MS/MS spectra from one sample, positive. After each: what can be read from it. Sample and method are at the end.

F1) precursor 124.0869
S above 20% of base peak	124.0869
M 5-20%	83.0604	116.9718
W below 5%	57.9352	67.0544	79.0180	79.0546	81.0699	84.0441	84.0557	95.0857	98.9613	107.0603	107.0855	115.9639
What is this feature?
Composition C6H10N3+; not identified further. Elutes at 8.3 min.

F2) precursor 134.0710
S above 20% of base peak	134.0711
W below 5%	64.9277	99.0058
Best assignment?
Tentative composition C7H8N3+. This scan alone may not settle the call. Elutes at 8.2 min.

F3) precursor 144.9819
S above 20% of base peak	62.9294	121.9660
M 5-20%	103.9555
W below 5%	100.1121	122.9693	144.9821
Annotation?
Likely inorganic or metal-containing ion. (p = 0.80). Elutes at 8.7 min.

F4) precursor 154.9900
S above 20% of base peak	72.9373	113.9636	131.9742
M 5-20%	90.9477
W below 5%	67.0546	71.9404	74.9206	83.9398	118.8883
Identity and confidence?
Likely inorganic or metal-containing ion. (p = 0.80). Elutes at 8.2 min.

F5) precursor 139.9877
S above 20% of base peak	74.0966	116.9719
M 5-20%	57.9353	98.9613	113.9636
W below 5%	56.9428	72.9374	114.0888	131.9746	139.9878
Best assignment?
Likely inorganic or metal-containing ion. This scan alone may not settle the call. (p = 0.77). Elutes at 8.6 min.

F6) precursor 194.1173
S above 20% of base peak	135.0439 [C8H7O2+]	194.1174 [precursor]
M 5-20%	58.0656 [C3H8N+]	107.0489 [C7H7O+]
W below 5%	50.9529	101.1162	112.0148	112.9663	136.0472	151.1114	184.0886
Best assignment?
Tentatively (4-carboxyphenyl)methyl-trimethylazanium, C[N+](C)(C)Cc1ccc(C(=O)O)cc1 (C11H16NO2, [M]+). (p = 0.57). Elutes at 8.1 min.
Chance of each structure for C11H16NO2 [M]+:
  0.57 (4-carboxyphenyl)methyl-trimethylazanium, C[N+](C)(C)Cc1ccc(C(=O)O)cc1
  0.06 (3-carboxyphenyl)methyl-trimethylazanium, C[N+](C)(C)Cc1cccc(C(=O)O)c1
  0.37 other

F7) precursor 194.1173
S above 20% of base peak	58.0656 [C3H8N+]	135.0439 [C8H7O2+]	194.1173 [precursor]
W below 5%	51.0055	107.0489 [C7H7O+]	136.0471	166.0974
Annotation?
Tentatively (4-carboxyphenyl)methyl-trimethylazanium, C[N+](C)(C)Cc1ccc(C(=O)O)cc1 (C11H16NO2, [M]+). (p = 0.58). Elutes at 8.6 min.
Chance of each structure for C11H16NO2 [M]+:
  0.58 (4-carboxyphenyl)methyl-trimethylazanium, C[N+](C)(C)Cc1ccc(C(=O)O)cc1
  0.06 (3-carboxyphenyl)methyl-trimethylazanium, C[N+](C)(C)Cc1cccc(C(=O)O)c1
  0.36 other

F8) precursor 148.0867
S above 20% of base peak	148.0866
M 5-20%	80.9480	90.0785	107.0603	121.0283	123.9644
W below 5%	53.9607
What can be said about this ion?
Tentative composition C8H10N3+. This scan alone may not settle the call. Elutes at 8.4 min.

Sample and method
Instrument: Q Exactive
Run type: blank
Title: Bacterial inhibitory zone exp 20190118
